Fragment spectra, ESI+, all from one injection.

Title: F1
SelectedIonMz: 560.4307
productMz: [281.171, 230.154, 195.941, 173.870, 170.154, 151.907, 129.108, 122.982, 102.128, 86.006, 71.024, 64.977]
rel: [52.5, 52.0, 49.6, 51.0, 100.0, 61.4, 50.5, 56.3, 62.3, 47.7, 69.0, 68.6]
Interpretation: Ion formula probably C34H58NO5+. This scan alone may not settle the call. Some main peaks are unassigned, so the spectrum may be mixed. Observed at 17.6 min. Collision energy 21.

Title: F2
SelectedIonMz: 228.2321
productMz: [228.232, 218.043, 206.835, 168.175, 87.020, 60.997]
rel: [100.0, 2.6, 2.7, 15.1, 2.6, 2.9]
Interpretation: Ion formula probably C14H30NO+. Estimated probability 0.83. Observed at 17.6 min. Collision energy 21.
Fragment ions: 168.175 C11H22N+ loss of C3H8O; 228.232 C14H30NO+ (precursor)

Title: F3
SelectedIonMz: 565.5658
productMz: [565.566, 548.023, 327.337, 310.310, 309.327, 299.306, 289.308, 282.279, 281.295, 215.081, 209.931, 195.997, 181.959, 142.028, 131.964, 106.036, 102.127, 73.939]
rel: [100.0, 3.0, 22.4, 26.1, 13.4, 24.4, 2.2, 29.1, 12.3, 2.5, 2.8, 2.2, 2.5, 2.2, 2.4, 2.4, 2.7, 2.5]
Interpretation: Likely N-[2-(hexadecanoylamino)ethyl]octadecanamide, CCCCCCCCCCCCCCCCCC(=O)NCCNC(=O)CCCCCCCCCCCCCCC or a close isomer (C36H72N2O2, [M+H]+). Estimated probability 0.71. Observed at 17.6 min. Collision energy 21.
Fragment ions: 102.127 C6H16N+; 281.295 C18H37N2+; 282.279 C18H36NO+; 299.306 C18H39N2O+; 309.327 C20H41N2+; 310.310 C20H40NO+; 327.337 C20H43N2O+; 565.566 C36H73N2O2+ (precursor)
Possible structures for C36H72N2O2 [M+H]+ (probability): N-[2-(hexadecanoylamino)ethyl]octadecanamide, CCCCCCCCCCCCCCCCCC(=O)NCCNC(=O)CCCCCCCCCCCCCCC, p=0.71; none of these, p=0.29

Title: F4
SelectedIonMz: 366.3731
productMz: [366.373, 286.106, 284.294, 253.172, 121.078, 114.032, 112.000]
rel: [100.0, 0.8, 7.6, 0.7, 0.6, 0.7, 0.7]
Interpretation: Ion formula probably C24H48NO+. Estimated probability 0.83. Observed at 17.6 min. Collision energy 21.
Fragment ions: 284.294 C18H38NO+ loss of C6H10; 366.373 C24H48NO+ (precursor)
Possible structures for C24H47NO [M+H]+ (probability): N-cyclohexyloctadecanamide, CCCCCCCCCCCCCCCCCC(=O)NC1CCCCC1, p=0.12; none of these, p=0.88

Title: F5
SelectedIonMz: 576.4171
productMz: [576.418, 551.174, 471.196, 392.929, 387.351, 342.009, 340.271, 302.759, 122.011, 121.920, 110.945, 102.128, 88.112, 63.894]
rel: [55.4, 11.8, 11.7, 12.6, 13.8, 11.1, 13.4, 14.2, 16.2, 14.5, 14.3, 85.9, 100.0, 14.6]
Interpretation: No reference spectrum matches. Formula: undetermined. Observed at 17.6 min. Collision energy 21.

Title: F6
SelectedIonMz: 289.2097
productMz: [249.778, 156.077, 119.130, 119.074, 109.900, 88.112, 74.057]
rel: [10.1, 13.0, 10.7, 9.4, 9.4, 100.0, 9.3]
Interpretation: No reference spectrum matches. Formula: undetermined. Observed at 17.6 min. Collision energy 21.

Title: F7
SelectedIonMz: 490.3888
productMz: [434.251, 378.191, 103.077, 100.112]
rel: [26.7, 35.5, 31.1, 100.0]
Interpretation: Ion formula probably C30H52NO4+. Estimated probability 0.83. Observed at 17.6 min. Collision energy 21.
Fragment ions: 100.112 C6H14N+

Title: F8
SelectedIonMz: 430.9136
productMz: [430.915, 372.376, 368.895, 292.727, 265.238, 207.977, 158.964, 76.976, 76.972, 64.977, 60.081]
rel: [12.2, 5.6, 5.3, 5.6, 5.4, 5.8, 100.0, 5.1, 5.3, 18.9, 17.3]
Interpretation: Likely inorganic or metal-containing ion. This scan alone may not settle the call. Estimated probability 0.78. The spectrum may be mixed. Observed at 17.6 min. Collision energy 21.

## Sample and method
Organism or sample type: Homo sapiens; human cytomegalovirus
Acquired on: Thermo Orbitrap Exploris 240
Strain: primary human foreskin fibroblasts (HFF)
Method: positive mode, reversed phase C18
Dose: 100 ug/mL
Material: cultured primary fibroblast cells
Time: 72 hours post infection
Treatment: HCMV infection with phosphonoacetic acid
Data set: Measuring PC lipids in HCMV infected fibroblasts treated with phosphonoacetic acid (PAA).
